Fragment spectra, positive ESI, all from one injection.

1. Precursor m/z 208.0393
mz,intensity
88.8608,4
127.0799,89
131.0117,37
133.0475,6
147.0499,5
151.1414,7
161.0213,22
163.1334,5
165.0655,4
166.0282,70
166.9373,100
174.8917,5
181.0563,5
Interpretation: Reads as inorganic or metal-containing ion. This scan alone may not settle the call. Estimated probability 0.76. It comes off at 1360 s.

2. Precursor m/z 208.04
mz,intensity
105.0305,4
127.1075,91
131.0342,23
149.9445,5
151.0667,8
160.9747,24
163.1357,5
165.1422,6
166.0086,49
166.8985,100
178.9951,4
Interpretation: Reads as inorganic or metal-containing ion. This scan alone may not settle the call. Estimated probability 0.78. It comes off at 1357 s.

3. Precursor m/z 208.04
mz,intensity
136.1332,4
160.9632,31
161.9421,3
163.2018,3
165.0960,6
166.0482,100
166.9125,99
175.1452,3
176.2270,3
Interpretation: Reads as inorganic or metal-containing ion. This scan alone may not settle the call. Estimated probability 0.76. It comes off at 1350 s.

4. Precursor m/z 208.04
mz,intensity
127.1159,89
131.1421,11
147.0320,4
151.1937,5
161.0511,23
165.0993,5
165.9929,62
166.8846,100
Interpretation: Reads as inorganic or metal-containing ion. This scan alone may not settle the call. Estimated probability 0.76. It comes off at 1364 s.

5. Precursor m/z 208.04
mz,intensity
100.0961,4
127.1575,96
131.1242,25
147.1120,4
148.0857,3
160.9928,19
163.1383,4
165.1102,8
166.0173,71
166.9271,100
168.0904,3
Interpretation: Reads as inorganic or metal-containing ion. This scan alone may not settle the call. Estimated probability 0.77. It comes off at 1356 s.

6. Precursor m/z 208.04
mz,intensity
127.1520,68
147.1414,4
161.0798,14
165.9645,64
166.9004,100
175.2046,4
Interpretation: Reads as inorganic or metal-containing ion. This scan alone may not settle the call. Estimated probability 0.73. It comes off at 1351 s.

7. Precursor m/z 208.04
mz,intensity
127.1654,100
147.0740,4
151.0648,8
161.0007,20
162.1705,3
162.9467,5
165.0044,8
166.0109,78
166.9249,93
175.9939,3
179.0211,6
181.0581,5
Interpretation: Reads as inorganic or metal-containing ion. This scan alone may not settle the call. Estimated probability 0.73. It comes off at 1365 s.

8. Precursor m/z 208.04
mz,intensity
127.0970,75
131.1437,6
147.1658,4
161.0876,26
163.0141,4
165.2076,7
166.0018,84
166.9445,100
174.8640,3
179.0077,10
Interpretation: Reads as inorganic or metal-containing ion. This scan alone may not settle the call. Estimated probability 0.73. It comes off at 1352 s.

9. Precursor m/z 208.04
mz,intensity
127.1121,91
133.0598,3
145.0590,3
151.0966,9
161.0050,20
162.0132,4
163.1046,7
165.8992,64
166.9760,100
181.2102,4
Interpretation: Reads as inorganic or metal-containing ion. This scan alone may not settle the call. Estimated probability 0.76. It comes off at 1353 s.

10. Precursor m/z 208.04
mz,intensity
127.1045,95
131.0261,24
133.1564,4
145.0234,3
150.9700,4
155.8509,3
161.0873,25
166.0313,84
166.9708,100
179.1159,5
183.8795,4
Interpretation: Reads as inorganic or metal-containing ion. This scan alone may not settle the call. Estimated probability 0.75. It comes off at 1362 s.

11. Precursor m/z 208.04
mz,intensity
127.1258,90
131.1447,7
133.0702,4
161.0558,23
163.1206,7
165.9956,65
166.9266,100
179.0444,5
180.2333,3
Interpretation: Reads as inorganic or metal-containing ion. This scan alone may not settle the call. Estimated probability 0.72. It comes off at 1355 s.

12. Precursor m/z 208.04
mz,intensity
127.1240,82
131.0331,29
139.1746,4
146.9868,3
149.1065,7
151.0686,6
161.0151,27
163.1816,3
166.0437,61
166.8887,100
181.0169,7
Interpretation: Reads as inorganic or metal-containing ion. This scan alone may not settle the call. Estimated probability 0.75. It comes off at 1359 s.

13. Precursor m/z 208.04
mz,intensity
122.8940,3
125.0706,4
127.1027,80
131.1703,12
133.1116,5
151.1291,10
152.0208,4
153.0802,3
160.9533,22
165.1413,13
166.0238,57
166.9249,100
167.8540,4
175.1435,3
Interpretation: Reads as inorganic or metal-containing ion. This scan alone may not settle the call. Estimated probability 0.75. It comes off at 1367 s.

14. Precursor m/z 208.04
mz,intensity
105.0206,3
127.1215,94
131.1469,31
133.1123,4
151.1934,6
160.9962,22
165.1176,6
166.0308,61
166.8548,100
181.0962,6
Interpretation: Reads as inorganic or metal-containing ion. This scan alone may not settle the call. Estimated probability 0.78. It comes off at 1358 s.

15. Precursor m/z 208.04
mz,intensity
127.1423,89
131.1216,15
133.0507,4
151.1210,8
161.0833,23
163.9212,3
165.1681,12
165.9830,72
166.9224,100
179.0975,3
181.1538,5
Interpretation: Reads as inorganic or metal-containing ion. This scan alone may not settle the call. Estimated probability 0.78. It comes off at 1363 s.

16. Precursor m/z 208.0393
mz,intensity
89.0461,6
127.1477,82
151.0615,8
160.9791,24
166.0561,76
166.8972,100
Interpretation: Reads as inorganic or metal-containing ion. This scan alone may not settle the call. Estimated probability 0.76. It comes off at 1349 s.

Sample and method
Source: Thalassiosira pseudonana
Instrument: Thermo Scientific LTQ FT Ultra
Extract: 90:10 water:acetonitrile
Method: reverse phase LC, LTQ FT Ultra, ESI positive
Project: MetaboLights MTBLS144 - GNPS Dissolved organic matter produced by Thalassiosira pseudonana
Keywords: Thalassiosira pseudonana
